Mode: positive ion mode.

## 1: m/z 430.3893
strong (>30%): 311.2954 [C20H39O2+ (loss of C5H13NO2)]
medium (5-30%): 312.3006 430.3932 [C25H52NO4+ precursor]
Best ion formula, uncertain: C25H52NO4+. RT 7.4 min.
Possible structures (probability): bis(2-hydroxyethyl)-methyl-(2-octadecanoyloxyethyl)azanium, CCCCCCCCCCCCCCCCCC(=O)OCC[N+](C)(CCO)CCO as [M]+ (23%) | 2-(2-prop-2-enoxyethoxy)ethyl octadecanoate, C=CCOCCOCCOC(=O)CCCCCCCCCCCCCCCCC as [M+NH4]+ (7%) | something else (70%)

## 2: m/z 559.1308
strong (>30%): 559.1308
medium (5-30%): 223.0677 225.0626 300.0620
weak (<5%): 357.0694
Reads as siloxane background ion. A better scan would help confirm this. RT 8.5 min.

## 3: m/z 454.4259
strong (>30%): 138.1285 [C9H16N+] 166.1234 [C10H16NO+] 184.1335 [C10H18NO2+] 270.3172 [C18H40N+ (loss of C10H16O3)]
medium (5-30%): 85.1026 121.1023 139.1315 167.1267 185.1370 268.3011 [C18H38N+ (loss of C10H18O3)] 269.3064 271.3198 408.4194 [C27H54NO+ (loss of CH2O2)] 409.4239 436.4137 [C28H54NO2+ (loss of H2O)] 437.4161
weak (<5%): 71.0875 93.0716
Tentatively 10-(octadecylamino)-10-oxodecanoic acid, CCCCCCCCCCCCCCCCCCNC(=O)CCCCCCCCC(=O)O or a related isomer (C28H55NO3, [M+H]+). RT 9.2 min.
Possible structures for C28H55NO3 [M+H]+ (probability): 10-(octadecylamino)-10-oxodecanoic acid, CCCCCCCCCCCCCCCCCCNC(=O)CCCCCCCCC(=O)O (69%) | something else (31%)

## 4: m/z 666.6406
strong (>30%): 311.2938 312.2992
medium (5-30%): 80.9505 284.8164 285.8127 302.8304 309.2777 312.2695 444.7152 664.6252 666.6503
Reads as siloxane background ion. A better scan would help confirm this. RT 9.4 min.

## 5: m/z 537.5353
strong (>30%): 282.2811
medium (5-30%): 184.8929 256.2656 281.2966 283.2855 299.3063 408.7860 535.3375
The ion is C34H69N2O2+. A better scan would help confirm this. RT 9.6 min.

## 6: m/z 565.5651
strong (>30%): 282.2807 [C18H36NO+] 283.2840 310.3115 [C20H40NO+]
medium (5-30%): 281.2965 [C18H37N2+] 299.3078 309.3284 [C20H41N2+] 311.3138 327.3379 [C20H43N2O+] 328.3433 565.5674 [C36H73N2O2+ precursor]
weak (<5%): 284.8156 300.3093
[M+H]+ of C36H72N2O2; probably N-[2-(hexadecanoylamino)ethyl]octadecanamide, CCCCCCCCCCCCCCCCCC(=O)NCCNC(=O)CCCCCCCCCCCCCCC or a near isomer. Class: Fatty Acyls. RT 9.8 min.
Possible structures for C36H72N2O2 [M+H]+ (probability): N-[2-(hexadecanoylamino)ethyl]octadecanamide, CCCCCCCCCCCCCCCCCC(=O)NCCNC(=O)CCCCCCCCCCCCCCC (73%) | something else (27%)

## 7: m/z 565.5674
strong (>30%): 282.2806 [C18H36NO+] 310.3120 [C20H40NO+]
medium (5-30%): 281.2968 [C18H37N2+] 283.2835 299.3047 [C18H39N2O+] 309.3268 [C20H41N2+] 311.3150 327.3389 [C20H43N2O+] 328.3413 565.5714 [C36H73N2O2+ precursor]
[M+H]+ of C36H72N2O2; probably N-[2-(hexadecanoylamino)ethyl]octadecanamide, CCCCCCCCCCCCCCCCCC(=O)NCCNC(=O)CCCCCCCCCCCCCCC or a near isomer. Class: Fatty Acyls. RT 9.8 min.
Possible structures for C36H72N2O2 [M+H]+ (probability): N-[2-(hexadecanoylamino)ethyl]octadecanamide, CCCCCCCCCCCCCCCCCC(=O)NCCNC(=O)CCCCCCCCCCCCCCC (73%) | something else (27%)

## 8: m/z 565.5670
strong (>30%): 282.2802 [C18H36NO+] 310.3118 [C20H40NO+]
medium (5-30%): 281.2959 [C18H37N2+] 283.2845 299.3066 [C18H39N2O+] 300.3095 309.3278 [C20H41N2+] 311.3153 327.3377 [C20H43N2O+] 565.5690 [C36H73N2O2+ precursor]
weak (<5%): 312.3208 328.3423
[M+H]+ of C36H72N2O2; probably N-[2-(hexadecanoylamino)ethyl]octadecanamide, CCCCCCCCCCCCCCCCCC(=O)NCCNC(=O)CCCCCCCCCCCCCCC or a near isomer. Class: Fatty Acyls. RT 9.9 min.
Possible structures for C36H72N2O2 [M+H]+ (probability): N-[2-(hexadecanoylamino)ethyl]octadecanamide, CCCCCCCCCCCCCCCCCC(=O)NCCNC(=O)CCCCCCCCCCCCCCC (73%) | something else (27%)

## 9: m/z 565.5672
strong (>30%): 282.2802 [C18H36NO+] 310.3118 [C20H40NO+]
medium (5-30%): 281.2954 [C18H37N2+] 283.2832 299.3062 [C18H39N2O+] 309.3276 [C20H41N2+] 311.3145 327.3378 [C20H43N2O+] 565.5662 [C36H73N2O2+ precursor]
weak (<5%): 300.3101 328.3410
[M+H]+ of C36H72N2O2; probably N-[2-(hexadecanoylamino)ethyl]octadecanamide, CCCCCCCCCCCCCCCCCC(=O)NCCNC(=O)CCCCCCCCCCCCCCC or a near isomer. Class: Fatty Acyls. RT 9.9 min.
Possible structures for C36H72N2O2 [M+H]+ (probability): N-[2-(hexadecanoylamino)ethyl]octadecanamide, CCCCCCCCCCCCCCCCCC(=O)NCCNC(=O)CCCCCCCCCCCCCCC (73%) | something else (27%)

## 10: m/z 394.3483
strong (>30%): 394.3470 [C28H44N+ precursor]
medium (5-30%): 134.0973 [C9H12N+]
weak (<5%): 322.2552 323.2576
Likely DODPA, CC(C)(C)CC(C)(C)c1ccc(Nc2ccc(C(C)(C)CC(C)(C)C)cc2)cc1 (C28H43N, [M+H]+). Class: Benzene and substituted derivatives. RT 9.9 min.
Possible structures for C28H43N [M+H]+ (probability): DODPA, CC(C)(C)CC(C)(C)c1ccc(Nc2ccc(C(C)(C)CC(C)(C)C)cc2)cc1 (71%) | CCCCCC(C)(C)c1ccc(Nc2ccc(C(C)(C)CCCCC)cc2)cc1 (12%) | CCC(C)(C)C(C)(C)c1ccc(Nc2ccc(C(C)(C)C(C)(C)CC)cc2)cc1 (4%) | something else (13%)

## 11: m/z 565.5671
strong (>30%): 282.2801 [C18H36NO+] 310.3113 [C20H40NO+]
medium (5-30%): 281.2959 [C18H37N2+] 283.2835 299.3067 [C18H39N2O+] 309.3272 [C20H41N2+] 311.3147 327.3382 [C20H43N2O+] 328.3407 565.5654 [C36H73N2O2+ precursor]
weak (<5%): 300.3096
[M+H]+ of C36H72N2O2; probably N-[2-(hexadecanoylamino)ethyl]octadecanamide, CCCCCCCCCCCCCCCCCC(=O)NCCNC(=O)CCCCCCCCCCCCCCC or a near isomer. Class: Fatty Acyls. RT 10.0 min.
Possible structures for C36H72N2O2 [M+H]+ (probability): N-[2-(hexadecanoylamino)ethyl]octadecanamide, CCCCCCCCCCCCCCCCCC(=O)NCCNC(=O)CCCCCCCCCCCCCCC (73%) | something else (27%)

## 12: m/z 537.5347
strong (>30%): 282.2801 [C18H36NO+]
medium (5-30%): 281.2974 283.2805 299.3085 318.7983 336.8053 363.7856 408.7963 426.7990
weak (<5%): 184.9826 300.3099 309.1050 311.3030 365.1678 371.1624
Tentatively N-[2-(hexadecanoylamino)ethyl]hexadecanamide, CCCCCCCCCCCCCCCC(=O)NCCNC(=O)CCCCCCCCCCCCCCC or a related isomer (C34H68N2O2, [M+H]+). Class: Fatty Acyls. RT 10.1 min.
Possible structures for C34H68N2O2 [M+H]+ (probability): N-[2-(hexadecanoylamino)ethyl]hexadecanamide, CCCCCCCCCCCCCCCC(=O)NCCNC(=O)CCCCCCCCCCCCCCC (64%) | something else (36%)

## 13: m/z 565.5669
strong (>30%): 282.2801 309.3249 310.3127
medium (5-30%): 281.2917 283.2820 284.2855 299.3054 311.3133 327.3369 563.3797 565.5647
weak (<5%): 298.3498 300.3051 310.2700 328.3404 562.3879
Best ion formula, uncertain: C36H73N2O2+. The call may need more than this one scan. RT 10.5 min.

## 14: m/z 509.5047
strong (>30%): 254.2493 [C16H32NO+] 282.2806 [C18H36NO+]
medium (5-30%): 226.2178 [C14H28NO+] 253.2661 255.2524 271.2769 281.2950 [C18H37N2+] 283.2872 299.3051 [C18H39N2O+] 310.3119 [C20H40NO+ (loss of C12H25NO)] 507.3377
weak (<5%): 254.2050 343.1374 406.7968 509.5018 [C32H65N2O2+ precursor]
Tentatively N-[2-(tetradecanoylamino)ethyl]hexadecanamide, CCCCCCCCCCCCCCCC(=O)NCCNC(=O)CCCCCCCCCCCCC or a related isomer (C32H64N2O2, [M+H]+). Class: Fatty Acyls. RT 10.7 min.
Possible structures for C32H64N2O2 [M+H]+ (probability): N-[2-(tetradecanoylamino)ethyl]hexadecanamide, CCCCCCCCCCCCCCCC(=O)NCCNC(=O)CCCCCCCCCCCCC (50%) | something else (50%)

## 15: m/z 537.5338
strong (>30%): 282.2804 [C18H36NO+]
medium (5-30%): 281.2983 283.2802 299.3063 [C18H39N2O+] 318.7908 336.8005 363.7892 381.8003 408.7887 426.7893 453.7791
weak (<5%): 217.8070 282.2337 300.3107 309.1123 363.1726 365.1658 371.1642
Tentatively N-[2-(hexadecanoylamino)ethyl]hexadecanamide, CCCCCCCCCCCCCCCC(=O)NCCNC(=O)CCCCCCCCCCCCCCC or a related isomer (C34H68N2O2, [M+H]+). RT 10.7 min.
Possible structures for C34H68N2O2 [M+H]+ (probability): N-[2-(hexadecanoylamino)ethyl]hexadecanamide, CCCCCCCCCCCCCCCC(=O)NCCNC(=O)CCCCCCCCCCCCCCC (64%) | something else (36%)

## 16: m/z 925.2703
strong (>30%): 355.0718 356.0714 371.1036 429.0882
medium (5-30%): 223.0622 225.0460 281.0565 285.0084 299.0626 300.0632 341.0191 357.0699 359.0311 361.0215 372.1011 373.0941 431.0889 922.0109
Reads as siloxane background ion. RT 10.9 min.

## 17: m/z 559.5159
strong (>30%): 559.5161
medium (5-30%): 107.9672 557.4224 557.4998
Reads as inorganic or metal-containing ion. A better scan would help confirm this. RT 11.1 min.

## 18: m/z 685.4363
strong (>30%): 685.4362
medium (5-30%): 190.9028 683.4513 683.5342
Reads as siloxane background ion. A better scan would help confirm this. RT 11.2 min.

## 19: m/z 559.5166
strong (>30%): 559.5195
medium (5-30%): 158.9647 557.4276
Reads as inorganic or metal-containing ion. A better scan would help confirm this. RT 11.4 min.

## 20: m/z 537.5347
strong (>30%): 282.2795 [C18H36NO+]
medium (5-30%): 281.2954 [C18H37N2+] 283.2835 299.3059 [C18H39N2O+] 300.3100
Tentatively N-[2-(hexadecanoylamino)ethyl]hexadecanamide, CCCCCCCCCCCCCCCC(=O)NCCNC(=O)CCCCCCCCCCCCCCC or a related isomer (C34H68N2O2, [M+H]+). A better scan would help confirm this. RT 11.5 min.
Possible structures for C34H68N2O2 [M+H]+ (probability): N-[2-(hexadecanoylamino)ethyl]hexadecanamide, CCCCCCCCCCCCCCCC(=O)NCCNC(=O)CCCCCCCCCCCCCCC (56%) | something else (44%)

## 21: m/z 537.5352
strong (>30%): 282.2798 [C18H36NO+]
medium (5-30%): 281.2964 [C18H37N2+] 283.2834 299.3064 [C18H39N2O+] 300.3104
weak (<5%): 537.5306 [C34H69N2O2+ precursor]
Tentatively N-[2-(hexadecanoylamino)ethyl]hexadecanamide, CCCCCCCCCCCCCCCC(=O)NCCNC(=O)CCCCCCCCCCCCCCC or a related isomer (C34H68N2O2, [M+H]+). Class: Fatty Acyls. RT 11.5 min.
Possible structures for C34H68N2O2 [M+H]+ (probability): N-[2-(hexadecanoylamino)ethyl]hexadecanamide, CCCCCCCCCCCCCCCC(=O)NCCNC(=O)CCCCCCCCCCCCCCC (68%) | something else (32%)

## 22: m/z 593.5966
strong (>30%): 310.3108 [C20H40NO+] 311.3146 327.3374 [C20H43N2O+]
medium (5-30%): 309.3271 [C20H41N2+] 328.3394 591.4010
weak (<5%): 80.9492 337.3606 590.4003 591.4432
[M+H]+ of C38H76N2O2; probably CCCCCCCCCCCCCCCCCC(=O)NCCNC(=O)CCCCCCCCCCCCCCCCC or a near isomer. Class: Fatty Acyls. RT 11.9 min.
Possible structures for C38H76N2O2 [M+H]+ (probability): CCCCCCCCCCCCCCCCCC(=O)NCCNC(=O)CCCCCCCCCCCCCCCCC (75%) | something else (25%)

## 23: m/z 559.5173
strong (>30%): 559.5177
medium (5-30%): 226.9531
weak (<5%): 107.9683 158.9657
Reads as inorganic or metal-containing ion. RT 12.0 min.

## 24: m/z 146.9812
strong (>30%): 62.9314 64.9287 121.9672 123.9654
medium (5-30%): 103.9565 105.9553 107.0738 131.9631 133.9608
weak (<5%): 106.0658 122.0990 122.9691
Reads as inorganic or metal-containing ion. RT 12.1 min.

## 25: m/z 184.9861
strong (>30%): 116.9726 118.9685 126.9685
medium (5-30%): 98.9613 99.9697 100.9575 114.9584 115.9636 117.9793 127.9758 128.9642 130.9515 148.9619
Reads as inorganic or metal-containing ion. RT 12.2 min.

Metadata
Acquired on: maXis
Run type: blank
Study: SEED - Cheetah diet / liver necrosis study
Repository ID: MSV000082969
